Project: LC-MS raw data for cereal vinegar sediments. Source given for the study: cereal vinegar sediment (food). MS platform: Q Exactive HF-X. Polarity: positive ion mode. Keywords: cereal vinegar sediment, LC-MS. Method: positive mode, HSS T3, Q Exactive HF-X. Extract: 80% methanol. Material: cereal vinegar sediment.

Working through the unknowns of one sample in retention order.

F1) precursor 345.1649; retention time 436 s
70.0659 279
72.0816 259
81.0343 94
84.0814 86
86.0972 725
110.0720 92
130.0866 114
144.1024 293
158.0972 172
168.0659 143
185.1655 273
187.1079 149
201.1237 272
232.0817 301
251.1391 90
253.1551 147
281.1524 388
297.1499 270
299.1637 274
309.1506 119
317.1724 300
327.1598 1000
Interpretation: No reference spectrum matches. No confident formula. Mass differences fit CO to 317.1724. Small ions: 158.0972 C11H12N+, 144.1024 C7H14NO2+, 130.0866 C6H12NO2+, 110.0720 C5H8N3+, 86.0972 C5H12N+, 84.0814 C5H10N+, 81.0343 C5H5O+, 72.0816 C4H10N+, 70.0659 C4H8N+. Often a marker: 86.0972 (leucine or isoleucine immonium), 70.0659 (proline immonium); isomers are possible.

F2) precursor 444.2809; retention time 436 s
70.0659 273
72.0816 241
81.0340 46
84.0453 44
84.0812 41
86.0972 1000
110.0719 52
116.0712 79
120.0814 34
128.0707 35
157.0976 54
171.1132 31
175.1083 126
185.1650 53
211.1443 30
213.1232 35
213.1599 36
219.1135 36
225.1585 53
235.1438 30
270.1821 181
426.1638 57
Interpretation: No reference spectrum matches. No confident formula. Small ions: 157.0976 C7H13N2O2+, 116.0712 C5H10NO2+, 110.0719 C5H8N3+, 86.0972 C5H12N+, 72.0816 C4H10N+, 70.0659 C4H8N+. Often a marker: 86.0972 (leucine or isoleucine immonium), 70.0659 (proline immonium); isomers are possible.

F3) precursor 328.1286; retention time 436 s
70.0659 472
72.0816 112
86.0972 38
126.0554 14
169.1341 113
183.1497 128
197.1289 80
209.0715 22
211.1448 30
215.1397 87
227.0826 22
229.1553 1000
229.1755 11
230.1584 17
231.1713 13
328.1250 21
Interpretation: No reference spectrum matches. No confident formula. Small ions: 169.1341 C9H17N2O+, 72.0816 C4H10N+, 70.0659 C4H8N+. Often a marker: 70.0659 (proline immonium); isomers are possible.

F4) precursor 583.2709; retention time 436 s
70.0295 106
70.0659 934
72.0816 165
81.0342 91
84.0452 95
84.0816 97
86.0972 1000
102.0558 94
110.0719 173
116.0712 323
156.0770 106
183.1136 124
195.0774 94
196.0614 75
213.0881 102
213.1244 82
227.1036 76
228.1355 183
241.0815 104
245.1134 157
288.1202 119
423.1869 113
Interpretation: Tentative composition C25H39N6O10+. Confidence 0.53.
Assigned peaks: 70.0295 = C3H4NO+; 70.0659 = C4H8N+; 72.0816 = C4H10N+; 81.0342 = C5H5O+; 84.0452 = C4H6NO+; 84.0816 = C5H10N+; 86.0972 = C5H12N+; 102.0558 = C4H8NO2+; 110.0719 = C5H8N3+; 116.0712 = C5H10NO2+; 156.0770 = C6H10N3O2+; 183.1136 = C9H15N2O2+; 195.0774 = C9H11N2O3+; 196.0614 = C9H10NO4+; 213.0881 = C9H13N2O4+; 213.1244 = C10H17N2O3+; 227.1036 = C10H15N2O4+; 228.1355 = C10H18N3O3+; 241.0815 = C8H11N5O4+•; 288.1202 = C11H18N3O6+

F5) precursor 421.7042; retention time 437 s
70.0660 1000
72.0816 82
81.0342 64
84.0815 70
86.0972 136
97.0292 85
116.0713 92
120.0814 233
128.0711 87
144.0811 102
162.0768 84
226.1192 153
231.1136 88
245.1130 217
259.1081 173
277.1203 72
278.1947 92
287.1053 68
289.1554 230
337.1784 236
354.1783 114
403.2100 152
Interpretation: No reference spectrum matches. No confident formula. Small ions: 162.0768 C6H12NO4+, 144.0811 C10H10N+, 128.0711 C6H10NO2+, 120.0814 C8H10N+, 116.0713 C5H10NO2+, 97.0292 C5H5O2+, 86.0972 C5H12N+, 84.0815 C5H10N+, 81.0342 C5H5O+, 72.0816 C4H10N+, 70.0660 C4H8N+. Often a marker: 120.0814 (phenylalanine immonium), 70.0660 (proline immonium); isomers are possible.

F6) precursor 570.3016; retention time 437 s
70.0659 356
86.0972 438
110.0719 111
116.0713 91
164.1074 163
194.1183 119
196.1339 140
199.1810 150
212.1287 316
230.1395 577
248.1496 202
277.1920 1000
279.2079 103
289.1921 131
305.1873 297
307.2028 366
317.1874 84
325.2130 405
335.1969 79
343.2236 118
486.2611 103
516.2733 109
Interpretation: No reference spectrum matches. Candidate ion formulas, none certain: C27H44N3O10+ (100% of fragment height). Mass differences fit 3 H2O to 516.2733. Small ions: 116.0713 C5H10NO2+, 110.0719 C5H8N3+, 86.0972 C5H12N+, 70.0659 C4H8N+. Often a marker: 86.0972 (leucine or isoleucine immonium), 70.0659 (proline immonium); isomers are possible.

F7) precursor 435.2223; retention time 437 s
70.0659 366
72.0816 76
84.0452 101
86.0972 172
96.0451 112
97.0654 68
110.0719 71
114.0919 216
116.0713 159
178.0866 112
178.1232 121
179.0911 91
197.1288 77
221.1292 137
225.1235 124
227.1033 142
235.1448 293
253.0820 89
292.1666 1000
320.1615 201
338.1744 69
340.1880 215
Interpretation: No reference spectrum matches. No confident formula. Small ions: 116.0713 C5H10NO2+, 114.0919 C6H12NO+, 110.0719 C5H8N3+, 97.0654 C6H9O+, 96.0451 C5H6NO+, 86.0972 C5H12N+, 84.0452 C4H6NO+, 72.0816 C4H10N+, 70.0659 C4H8N+. Often a marker: 86.0972 (leucine or isoleucine immonium), 70.0659 (proline immonium); isomers are possible.

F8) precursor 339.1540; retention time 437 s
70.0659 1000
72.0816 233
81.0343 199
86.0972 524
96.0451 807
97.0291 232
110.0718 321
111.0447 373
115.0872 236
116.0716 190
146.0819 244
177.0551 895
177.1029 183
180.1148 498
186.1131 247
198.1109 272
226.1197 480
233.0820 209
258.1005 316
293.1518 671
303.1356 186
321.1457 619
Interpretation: Tentative composition C16H23N2O6+. Another ion of the same compound would help confirm this. Confidence 0.54.
Assigned peaks: 70.0659 = C4H8N+; 72.0816 = C4H10N+; 81.0343 = C5H5O+; 86.0972 = C5H12N+; 96.0451 = C5H6NO+; 97.0291 = C5H5O2+; 111.0447 = C6H7O2+; 115.0872 = C5H11N2O+; 116.0716 = C5H10NO2+; 146.0819 = C6H12NO3+; 177.0551 = C10H9O3+; 177.1029 = C10H13N2O+; 180.1148 = C11H16O2+•; 186.1131 = C9H16NO3+; 233.0820 = C13H13O4+; 258.1005 = C14H14N2O3+•; 293.1518 = C15H21N2O4+; 303.1356 = C16H19N2O4+; 321.1457 = C16H21N2O5+

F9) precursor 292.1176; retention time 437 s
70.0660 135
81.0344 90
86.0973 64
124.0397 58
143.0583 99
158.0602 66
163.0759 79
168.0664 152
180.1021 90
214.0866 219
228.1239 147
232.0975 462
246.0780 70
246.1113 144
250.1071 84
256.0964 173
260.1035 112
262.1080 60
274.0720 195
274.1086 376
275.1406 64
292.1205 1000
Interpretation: The ion is C15H18NO5+. This scan alone may not settle the call. Confidence 0.95.
Assigned peaks: 70.0660 = C4H8N+; 81.0344 = C5H5O+; 86.0973 = C5H12N+; 124.0397 = C6H6NO2+; 158.0602 = C10H8NO+; 163.0759 = C10H11O2+; 168.0664 = C8H10NO3+; 180.1021 = C10H14NO2+; 214.0866 = C13H12NO2+; 232.0975 = C13H14NO3+; 246.0780 = C13H12NO4+; 262.1080 = C14H16NO4+; 274.1086 = C15H16NO4+; 292.1205 = C15H18NO5+ (precursor)

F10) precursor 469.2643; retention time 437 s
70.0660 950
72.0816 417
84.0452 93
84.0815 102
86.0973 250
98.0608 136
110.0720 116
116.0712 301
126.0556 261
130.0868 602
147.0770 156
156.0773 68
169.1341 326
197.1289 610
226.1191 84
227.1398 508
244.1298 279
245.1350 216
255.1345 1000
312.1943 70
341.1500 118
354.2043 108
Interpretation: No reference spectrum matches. No confident formula. Small ions: 169.1341 C9H17N2O+, 156.0773 C6H10N3O2+, 147.0770 C5H11N2O3+, 130.0868 C6H12NO2+, 126.0556 C6H8NO2+, 116.0712 C5H10NO2+, 110.0720 C5H8N3+, 98.0608 C5H8NO+, 86.0973 C5H12N+, 84.0815 C5H10N+, 84.0452 C4H6NO+, 72.0816 C4H10N+, 70.0660 C4H8N+. Often a marker: 86.0973 (leucine or isoleucine immonium), 70.0660 (proline immonium); isomers are possible.

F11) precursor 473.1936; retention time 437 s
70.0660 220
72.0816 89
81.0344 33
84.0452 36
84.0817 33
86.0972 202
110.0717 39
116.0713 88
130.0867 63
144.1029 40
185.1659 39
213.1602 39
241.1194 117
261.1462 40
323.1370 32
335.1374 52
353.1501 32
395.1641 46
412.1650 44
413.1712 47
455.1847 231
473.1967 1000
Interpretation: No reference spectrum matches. Candidate ion formulas, none certain: C24H29N2O8+ (92% of fragment height). Mass differences fit H2O to 455.1847. Small ions: 144.1029 C7H14NO2+, 130.0867 C6H12NO2+, 116.0713 C5H10NO2+, 110.0717 C5H8N3+, 86.0972 C5H12N+, 84.0817 C5H10N+, 84.0452 C4H6NO+, 81.0344 C5H5O+, 72.0816 C4H10N+, 70.0660 C4H8N+. Often a marker: 110.0717 (histidine immonium), 86.0972 (leucine or isoleucine immonium), 84.0452 (glutamate or glutamine fragment); isomers are possible.

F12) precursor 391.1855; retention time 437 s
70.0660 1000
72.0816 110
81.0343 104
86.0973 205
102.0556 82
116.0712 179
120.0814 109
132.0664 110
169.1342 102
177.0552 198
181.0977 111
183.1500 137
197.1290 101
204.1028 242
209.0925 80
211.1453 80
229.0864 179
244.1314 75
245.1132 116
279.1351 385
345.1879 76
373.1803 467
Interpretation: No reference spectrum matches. No confident formula. Small ions: 169.1342 C9H17N2O+, 132.0664 C5H10NO3+, 120.0814 C8H10N+, 116.0712 C5H10NO2+, 102.0556 C4H8NO2+, 86.0973 C5H12N+, 81.0343 C5H5O+, 72.0816 C4H10N+, 70.0660 C4H8N+. Often a marker: 86.0973 (leucine or isoleucine immonium), 70.0660 (proline immonium); isomers are possible.

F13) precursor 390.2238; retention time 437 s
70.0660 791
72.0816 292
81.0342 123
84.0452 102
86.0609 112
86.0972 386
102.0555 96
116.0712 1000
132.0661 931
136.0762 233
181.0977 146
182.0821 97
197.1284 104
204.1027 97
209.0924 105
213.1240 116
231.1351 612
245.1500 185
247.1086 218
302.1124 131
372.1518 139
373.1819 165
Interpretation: Tentative composition C17H32N3O7+. Another ion of the same compound would help confirm this. Confidence 0.65.
Assigned peaks: 70.0660 = C4H8N+; 72.0816 = C4H10N+; 81.0342 = C5H5O+; 84.0452 = C4H6NO+; 86.0609 = C4H8NO+; 86.0972 = C5H12N+; 102.0555 = C4H8NO2+; 116.0712 = C5H10NO2+; 132.0661 = C5H10NO3+; 136.0762 = C8H10NO+; 181.0977 = C9H13N2O2+; 182.0821 = C9H12NO3+; 197.1284 = C10H17N2O2+; 204.1027 = C12H14NO2+; 209.0924 = C10H13N2O3+; 213.1240 = C10H17N2O3+; 231.1351 = C10H19N2O4+; 245.1500 = C11H21N2O4+; 302.1124 = C12H18N2O7+•

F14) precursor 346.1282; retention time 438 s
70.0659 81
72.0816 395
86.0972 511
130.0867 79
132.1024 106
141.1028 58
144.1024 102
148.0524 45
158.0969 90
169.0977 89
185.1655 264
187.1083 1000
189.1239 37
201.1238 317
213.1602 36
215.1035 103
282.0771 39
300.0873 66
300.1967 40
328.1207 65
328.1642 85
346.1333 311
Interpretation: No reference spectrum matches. No confident formula. Small ions: 169.0977 C8H13N2O2+, 158.0969 C11H12N+, 144.1024 C7H14NO2+, 141.1028 C7H13N2O+, 132.1024 C6H14NO2+, 130.0867 C6H12NO2+, 86.0972 C5H12N+, 72.0816 C4H10N+, 70.0659 C4H8N+. Often a marker: 86.0972 (leucine or isoleucine immonium); isomers are possible.

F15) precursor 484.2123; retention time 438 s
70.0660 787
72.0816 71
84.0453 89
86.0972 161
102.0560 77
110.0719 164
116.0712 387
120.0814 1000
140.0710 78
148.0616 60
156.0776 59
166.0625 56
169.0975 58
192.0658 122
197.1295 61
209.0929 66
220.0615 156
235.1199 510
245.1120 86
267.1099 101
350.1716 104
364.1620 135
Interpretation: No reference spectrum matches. No confident formula. Small ions: 156.0776 C6H10N3O2+, 140.0710 C7H10NO2+, 120.0814 C8H10N+, 116.0712 C5H10NO2+, 110.0719 C5H8N3+, 102.0560 C4H8NO2+, 86.0972 C5H12N+, 84.0453 C4H6NO+, 72.0816 C4H10N+, 70.0660 C4H8N+. Often a marker: 120.0814 (phenylalanine immonium), 110.0719 (histidine immonium), 86.0972 (leucine or isoleucine immonium); isomers are possible.
